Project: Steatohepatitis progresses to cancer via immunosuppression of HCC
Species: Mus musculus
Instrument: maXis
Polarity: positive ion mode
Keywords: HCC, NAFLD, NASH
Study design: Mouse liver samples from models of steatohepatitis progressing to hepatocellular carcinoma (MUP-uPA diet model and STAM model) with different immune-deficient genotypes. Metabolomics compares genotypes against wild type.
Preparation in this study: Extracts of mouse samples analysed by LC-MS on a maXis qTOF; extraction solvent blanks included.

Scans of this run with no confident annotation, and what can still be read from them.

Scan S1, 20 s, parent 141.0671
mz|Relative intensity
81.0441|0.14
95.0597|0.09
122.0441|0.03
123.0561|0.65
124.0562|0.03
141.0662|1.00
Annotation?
Tentatively imidazole propionate, O=C(O)CCc1c[nH]cn1 (C6H8N2O2, [M+H]+). Class: Azoles. Confidence 0.53.
Peaks: 81.0441 = C4H5N2+; 95.0597 = C5H7N2+; 123.0561 = C6H7N2O+; 141.0662 = C6H9N2O2+ precursor
Ranked candidates for C6H8N2O2 [M+H]+: imidazole propionate, O=C(O)CCc1c[nH]cn1 (0.53); 2-(1,2-dihydropyrazin-2-yl)acetic acid, O=C(O)CC1C=NC=CN1 (0.05); not listed (0.42)

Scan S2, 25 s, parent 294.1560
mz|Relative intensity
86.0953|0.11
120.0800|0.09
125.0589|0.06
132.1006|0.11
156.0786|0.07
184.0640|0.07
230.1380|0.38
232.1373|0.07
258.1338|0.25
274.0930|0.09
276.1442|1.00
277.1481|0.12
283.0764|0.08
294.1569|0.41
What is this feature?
Likely formula C12H23NO7 ([M+H]+, ion C12H24NO7+). Confidence 0.84.
Peaks: 86.0953 = C5H12N+; 120.0800 = C8H10N+; 125.0589 = C7H9O2+; 132.1006 = C6H14NO2+; 230.1380 = C11H20NO4+; 258.1338 = C12H20NO5+; 276.1442 = C12H22NO6+; 294.1569 = C12H24NO7+ precursor

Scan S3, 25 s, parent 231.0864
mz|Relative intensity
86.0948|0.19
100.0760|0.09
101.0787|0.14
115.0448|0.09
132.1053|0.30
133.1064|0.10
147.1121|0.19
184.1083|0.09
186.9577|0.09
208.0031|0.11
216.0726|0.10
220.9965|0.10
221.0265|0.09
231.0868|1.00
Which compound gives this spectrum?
By mass alone: 86.0948 C5H12N+. Commonly read as 86.0948 (leucine or isoleucine immonium), though other structures fit.
